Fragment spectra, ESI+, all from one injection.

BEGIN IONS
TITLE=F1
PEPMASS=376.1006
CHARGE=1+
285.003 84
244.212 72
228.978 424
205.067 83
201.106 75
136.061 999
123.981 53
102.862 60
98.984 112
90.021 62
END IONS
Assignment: Ion C12H19N5O7P+, likely [M+H]+ of C12H18N5O7P; structure open. A better scan would help confirm this. Estimated probability 0.76. Elutes at 141 s.
Peak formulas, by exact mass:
- m/z 228.978 C7H4NO6P+•
Candidates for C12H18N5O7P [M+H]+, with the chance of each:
- CCOP(=O)(O)OCC1OC(n2cnc3c(N)ncnc32)C(O)C1O (17%)
- not listed (83%)

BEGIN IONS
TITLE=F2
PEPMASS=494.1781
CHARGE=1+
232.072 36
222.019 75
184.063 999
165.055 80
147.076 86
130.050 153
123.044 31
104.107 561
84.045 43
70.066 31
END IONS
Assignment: Small ions: 147.076 C5H11N2O3+, 130.050 C5H8NO3+, 104.107 C5H14NO+. Possible markers: 104.107 (choline). Ranked ion formulas (unconfirmed): C19H32N3O10S+, score 0.25. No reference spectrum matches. Elutes at 103 s.

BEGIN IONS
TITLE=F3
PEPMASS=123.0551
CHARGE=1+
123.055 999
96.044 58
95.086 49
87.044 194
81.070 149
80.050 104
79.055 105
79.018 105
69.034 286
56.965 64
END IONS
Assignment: Likely Nicotinamide, NC(=O)c1cccnc1 (C6H6N2O, [M+H]+). Elutes at 137 s.

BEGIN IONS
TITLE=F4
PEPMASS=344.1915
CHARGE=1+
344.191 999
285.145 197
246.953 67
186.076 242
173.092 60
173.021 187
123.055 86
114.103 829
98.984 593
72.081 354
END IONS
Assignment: Ion C14H26N5O5+, likely [M+H]+ of C14H25N5O5; structure open. Estimated probability 0.85. Elutes at 133 s.
Peak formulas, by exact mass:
- m/z 72.081 C4H10N+
- m/z 114.103 C5H12N3+
- m/z 123.055 C6H7N2O+
- m/z 173.092 C7H13N2O3+
- m/z 186.076 C8H12NO4+
- m/z 285.145 C13H21N2O5+ (loss of CH5N3)
- m/z 344.191 C14H26N5O5+ (precursor)
Candidates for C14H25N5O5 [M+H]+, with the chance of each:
- CC(C)C(NC(=O)C1OC1C(=O)O)C(=O)NCCCCNC(=N)N (in silico) (17%)
- not listed (83%)

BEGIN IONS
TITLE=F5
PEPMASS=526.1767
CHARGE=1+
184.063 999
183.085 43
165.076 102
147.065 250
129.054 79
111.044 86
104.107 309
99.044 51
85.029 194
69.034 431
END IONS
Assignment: Small ions: 111.044 C6H7O2+, 104.107 C5H14NO+, 99.044 C5H7O2+, 85.029 C4H5O2+, 69.034 C4H5O+. Possible markers: 104.107 (choline). No confident formula. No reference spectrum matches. Elutes at 112 s.

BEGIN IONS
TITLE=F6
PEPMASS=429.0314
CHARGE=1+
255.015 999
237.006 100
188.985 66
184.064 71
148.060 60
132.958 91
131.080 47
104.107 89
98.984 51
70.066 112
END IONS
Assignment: Small ions: 104.107 C5H14NO+, 70.066 C4H8N+. No confident formula. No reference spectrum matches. Elutes at 129 s.

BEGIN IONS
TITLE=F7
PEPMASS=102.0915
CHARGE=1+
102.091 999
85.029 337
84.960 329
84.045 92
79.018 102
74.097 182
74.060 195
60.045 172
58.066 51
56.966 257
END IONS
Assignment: Ion formula C5H12NO+; adduct and structure open. Elutes at 149 s.

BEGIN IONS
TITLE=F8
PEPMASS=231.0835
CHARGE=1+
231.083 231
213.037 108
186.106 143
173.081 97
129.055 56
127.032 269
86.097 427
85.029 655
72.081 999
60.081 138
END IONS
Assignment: No confident formula. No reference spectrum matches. Elutes at 129 s.

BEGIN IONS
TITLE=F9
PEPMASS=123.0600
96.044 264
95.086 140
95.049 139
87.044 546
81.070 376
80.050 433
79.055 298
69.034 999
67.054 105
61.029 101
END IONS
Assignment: No confident formula. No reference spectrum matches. Elutes at 126 s.

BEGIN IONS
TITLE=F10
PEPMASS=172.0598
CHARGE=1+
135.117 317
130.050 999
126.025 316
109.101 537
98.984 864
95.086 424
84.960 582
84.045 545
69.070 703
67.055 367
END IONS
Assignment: Ion formula C7H10NO4+; adduct and structure open. Elutes at 121 s.

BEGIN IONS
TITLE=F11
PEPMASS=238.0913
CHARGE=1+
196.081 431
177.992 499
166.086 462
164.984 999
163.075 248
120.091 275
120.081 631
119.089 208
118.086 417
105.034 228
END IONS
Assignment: Ion C8H16NO7+, likely [M+H]+ of C8H15NO7; structure open. Elutes at 100 s.

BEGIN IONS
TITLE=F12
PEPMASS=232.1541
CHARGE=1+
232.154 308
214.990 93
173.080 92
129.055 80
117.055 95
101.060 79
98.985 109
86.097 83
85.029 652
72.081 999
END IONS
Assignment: Best ion formula, uncertain: C11H22NO4+. Estimated probability 0.79. Elutes at 139 s.
Peak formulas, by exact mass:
- m/z 72.081 C4H10N+
- m/z 85.029 C4H5O2+
- m/z 86.097 C5H12N+
- m/z 101.060 C5H9O2+
- m/z 117.055 C5H9O3+
- m/z 129.055 C6H9O3+
- m/z 232.154 C11H22NO4+ (precursor)

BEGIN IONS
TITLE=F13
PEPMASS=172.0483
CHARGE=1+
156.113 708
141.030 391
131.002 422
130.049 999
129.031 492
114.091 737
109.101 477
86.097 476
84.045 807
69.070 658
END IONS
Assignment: Small ions: 130.049 C5H8NO3+. No confident formula. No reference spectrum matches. Elutes at 102 s.

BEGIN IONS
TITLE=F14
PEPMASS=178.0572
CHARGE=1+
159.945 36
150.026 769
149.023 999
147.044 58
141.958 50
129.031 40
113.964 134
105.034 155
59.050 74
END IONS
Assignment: [M+H-H2O]+ of C10H10O4; best candidate, uncertain: Monoethyl phthalate, CCOC(=O)c1ccccc1C(=O)O. What was isolated is the M+1 isotope of that ion. Estimated probability 0.58. Elutes at 134 s.

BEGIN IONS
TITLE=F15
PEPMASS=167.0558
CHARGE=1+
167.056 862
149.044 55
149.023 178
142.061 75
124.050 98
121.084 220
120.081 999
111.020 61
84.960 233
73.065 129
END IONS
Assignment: Best ion formula, uncertain: C6H7N4O2+. The call may need more than this one scan. Some main peaks are unassigned, so the spectrum may be mixed. Elutes at 138 s.

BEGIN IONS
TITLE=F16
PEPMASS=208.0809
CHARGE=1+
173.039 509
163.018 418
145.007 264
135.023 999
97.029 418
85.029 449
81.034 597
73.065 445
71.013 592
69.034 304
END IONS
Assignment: Best ion formula, uncertain: C7H14NO6+. Estimated probability 0.65. Elutes at 112 s.
Peak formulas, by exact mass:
- m/z 69.034 C4H5O+
- m/z 71.013 C3H3O2+
- m/z 73.065 C4H9O+
- m/z 81.034 C5H5O+
- m/z 85.029 C4H5O2+
- m/z 97.029 C5H5O2+

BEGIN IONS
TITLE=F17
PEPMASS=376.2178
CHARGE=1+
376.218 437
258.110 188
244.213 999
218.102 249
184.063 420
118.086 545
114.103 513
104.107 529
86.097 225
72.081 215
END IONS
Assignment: Small ions: 118.086 C5H12NO2+, 104.107 C5H14NO+, 86.097 C5H12N+, 72.081 C4H10N+. Possible markers: 104.107 (choline), 86.097 (leucine or isoleucine immonium). No confident formula. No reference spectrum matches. Elutes at 102 s.

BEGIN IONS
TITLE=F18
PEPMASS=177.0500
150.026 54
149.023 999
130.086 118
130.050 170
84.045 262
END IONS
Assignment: Best ion formula, uncertain: C5H9N2O5+. Some main peaks are unassigned, so the spectrum may be mixed. Elutes at 109 s.

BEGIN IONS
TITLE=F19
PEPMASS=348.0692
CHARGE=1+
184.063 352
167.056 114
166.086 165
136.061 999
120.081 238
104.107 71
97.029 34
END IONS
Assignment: [M+H]+ of C10H14N5O7P; probably 3'-AMP, Nc1ncnc2c1ncn2C1OC(CO)C(OP(=O)(O)O)C1O or a near isomer. Estimated probability 0.74. Elutes at 121 s.
Peak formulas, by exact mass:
- m/z 120.081 C8H10N+
- m/z 167.056 C6H7N4O2+
Candidates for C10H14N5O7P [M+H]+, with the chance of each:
- 2'-Adenylic acid, Nc1ncnc2c1ncn2C1OC(CO)C(O)C1OP(=O)(O)O (30%)
- 3'-AMP, Nc1ncnc2c1ncn2C1OC(CO)C(OP(=O)(O)O)C1O (11%)
- Nc1ncnc2c1ncn2C1OC(CO)C(O)(P(=O)(O)O)C1O (6%)
- Nc1ncnc2c1ncn2C1OC(CO)C2OP(O)(O)(O)OC21 (4%)
- Nc1ncnc2c1ncn2C1(P(=O)(O)O)OC(CO)C(O)C1O (4%)
- not listed (45%)

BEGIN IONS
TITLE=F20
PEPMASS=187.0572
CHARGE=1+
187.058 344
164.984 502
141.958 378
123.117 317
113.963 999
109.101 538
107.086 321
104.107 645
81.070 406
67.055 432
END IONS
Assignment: Ion formula C6H12NaO5+; adduct and structure open. This ion alone may not settle the call. Some main peaks are unassigned, so the spectrum may be mixed. Elutes at 134 s.

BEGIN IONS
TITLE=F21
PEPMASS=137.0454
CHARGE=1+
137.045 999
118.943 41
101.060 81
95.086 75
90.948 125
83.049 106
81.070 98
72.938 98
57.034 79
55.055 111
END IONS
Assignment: Best ion formula, uncertain: C5H5N4O+. A better scan would help confirm this. Elutes at 110 s.

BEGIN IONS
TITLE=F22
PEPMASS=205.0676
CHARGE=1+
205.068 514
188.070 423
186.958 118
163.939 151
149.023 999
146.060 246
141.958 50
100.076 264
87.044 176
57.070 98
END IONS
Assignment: Best ion formula, uncertain: C6H14NaO6+. Some main peaks are unassigned, so the spectrum may be mixed. Elutes at 153 s.

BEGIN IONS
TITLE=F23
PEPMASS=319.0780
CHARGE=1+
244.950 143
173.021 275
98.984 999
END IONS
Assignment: Best ion formula, uncertain: C9H20O10P+. This ion alone may not settle the call. Estimated probability 0.54. Elutes at 154 s.
Peak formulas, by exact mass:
- m/z 98.984 H4O4P+
- m/z 173.021 C3H10O6P+

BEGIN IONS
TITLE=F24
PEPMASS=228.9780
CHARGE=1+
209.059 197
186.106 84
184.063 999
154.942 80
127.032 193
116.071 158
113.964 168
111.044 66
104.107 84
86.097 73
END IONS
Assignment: No confident formula. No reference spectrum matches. Elutes at 138 s.

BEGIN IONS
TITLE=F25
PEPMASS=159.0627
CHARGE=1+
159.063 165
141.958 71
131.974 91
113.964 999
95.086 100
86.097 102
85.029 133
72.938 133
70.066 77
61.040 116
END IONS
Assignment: Likely inorganic or metal-containing ion. Estimated probability 0.80. Elutes at 111 s.

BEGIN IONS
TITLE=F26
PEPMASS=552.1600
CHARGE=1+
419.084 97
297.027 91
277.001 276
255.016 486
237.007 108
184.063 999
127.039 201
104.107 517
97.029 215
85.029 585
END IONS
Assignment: Small ions: 127.039 C6H7O3+, 104.107 C5H14NO+, 97.029 C5H5O2+, 85.029 C4H5O2+. Possible markers: 104.107 (choline). No confident formula. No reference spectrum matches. Elutes at 106 s.

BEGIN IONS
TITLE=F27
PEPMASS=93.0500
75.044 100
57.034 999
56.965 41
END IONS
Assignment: No confident formula. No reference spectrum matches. Elutes at 106 s.

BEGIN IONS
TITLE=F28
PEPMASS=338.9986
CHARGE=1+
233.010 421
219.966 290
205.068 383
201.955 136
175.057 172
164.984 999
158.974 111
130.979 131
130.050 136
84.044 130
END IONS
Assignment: Likely iron adduct ion: FeC9H15O10+. A better scan would help confirm this. Estimated probability 0.72. Elutes at 124 s.

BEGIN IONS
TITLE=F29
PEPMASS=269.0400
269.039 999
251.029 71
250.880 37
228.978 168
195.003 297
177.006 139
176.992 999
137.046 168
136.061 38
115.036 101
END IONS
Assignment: [M+Na]+ of C6H15O8P; best candidate, uncertain: glycero-3-phospho-(1'-glycerol), O=P(O)(OCC(O)CO)OCC(O)CO. Estimated probability 0.51. Elutes at 144 s.
Peak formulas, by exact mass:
- m/z 115.036 C3H8NaO3+
- m/z 176.992 C3H7NaO5P+ (loss of C3H8O3)
- m/z 195.003 C3H9NaO6P+ (loss of C3H6O2)
- m/z 251.029 C6H13NaO7P+ (loss of H2O)
- m/z 269.039 C6H15NaO8P+ (precursor)
Candidates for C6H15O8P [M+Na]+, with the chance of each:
- glycero-3-phospho-(1'-glycerol), O=P(O)(OCC(O)CO)OCC(O)CO (51%)
- bis(1,3-dihydroxypropan-2-yl) hydrogen phosphate, O=P(O)(OC(CO)CO)OC(CO)CO (8%)
- not listed (41%)

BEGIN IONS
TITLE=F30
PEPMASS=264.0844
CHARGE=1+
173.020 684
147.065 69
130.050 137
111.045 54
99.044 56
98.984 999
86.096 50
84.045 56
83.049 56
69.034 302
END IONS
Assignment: Best ion formula, uncertain: C11H15NNaO5+. This ion alone may not settle the call. Estimated probability 0.76. Elutes at 144 s.
Peak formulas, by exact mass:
- m/z 69.034 C4H5O+
- m/z 83.049 C5H7O+
- m/z 84.045 C4H6NO+
- m/z 86.096 C5H12N+
- m/z 99.044 C5H7O2+
- m/z 111.045 C6H7O2+
- m/z 130.050 C5H8NO3+
- m/z 147.065 C6H11O4+
- m/z 173.020 C8H6NaO3+ (loss of C3H9NO2)

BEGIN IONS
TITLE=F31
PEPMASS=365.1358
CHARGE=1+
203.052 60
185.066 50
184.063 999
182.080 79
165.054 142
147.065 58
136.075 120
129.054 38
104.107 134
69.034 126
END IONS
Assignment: Small ions: 104.107 C5H14NO+, 69.034 C4H5O+. Ranked ion formulas (unconfirmed): C14H25N2O7S+, score 0.15. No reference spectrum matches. Elutes at 101 s.

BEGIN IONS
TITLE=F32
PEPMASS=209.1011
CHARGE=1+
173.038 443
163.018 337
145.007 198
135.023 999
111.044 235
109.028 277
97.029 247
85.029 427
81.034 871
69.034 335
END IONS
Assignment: Ion C8H17O6+, likely [M+H]+ of C8H16O6; structure open. Estimated probability 0.99. Elutes at 105 s.
Peak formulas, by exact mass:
- m/z 69.034 C4H5O+
- m/z 81.034 C5H5O+
- m/z 85.029 C4H5O2+
- m/z 97.029 C5H5O2+
- m/z 109.028 C6H5O2+
- m/z 111.044 C6H7O2+ (loss of C2H10O4)

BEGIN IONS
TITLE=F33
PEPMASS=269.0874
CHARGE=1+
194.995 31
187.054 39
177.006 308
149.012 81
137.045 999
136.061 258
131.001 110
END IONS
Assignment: [M+H]+ of C10H12N4O5; best candidate, uncertain: Inosine, O=c1nc[nH]c2c1ncn2C1OC(CO)C(O)C1O. Estimated probability 0.61. Elutes at 121 s.
Peak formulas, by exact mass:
- m/z 137.045 C5H5N4O+
Candidates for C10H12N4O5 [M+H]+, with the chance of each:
- Inosine, O=c1nc[nH]c2c1ncn2C1OC(CO)C(O)C1O (61%)
- Allopurinol riboside, OCC1OC(n2ncc3c(O)ncnc32)C(O)C1O (21%)
- not listed (18%)

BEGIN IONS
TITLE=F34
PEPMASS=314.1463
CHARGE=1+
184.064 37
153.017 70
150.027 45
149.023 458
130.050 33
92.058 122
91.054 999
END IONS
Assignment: [M+H]+ of C19H20O4; a weak lead is Benzyl butyl phthalate, CCCCOC(=O)c1ccccc1C(=O)OCc1ccccc1 or something close to it. What was isolated is the M+1 isotope of that ion. Estimated probability 0.68. Elutes at 129 s.

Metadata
The study covers: Bacteria, Fungi
MS platform: Q Exactive Plus
Preparation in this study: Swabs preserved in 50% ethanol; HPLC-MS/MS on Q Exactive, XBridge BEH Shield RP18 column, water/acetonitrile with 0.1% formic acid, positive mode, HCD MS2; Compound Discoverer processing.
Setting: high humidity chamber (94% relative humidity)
Material: building material coupon swab
Project: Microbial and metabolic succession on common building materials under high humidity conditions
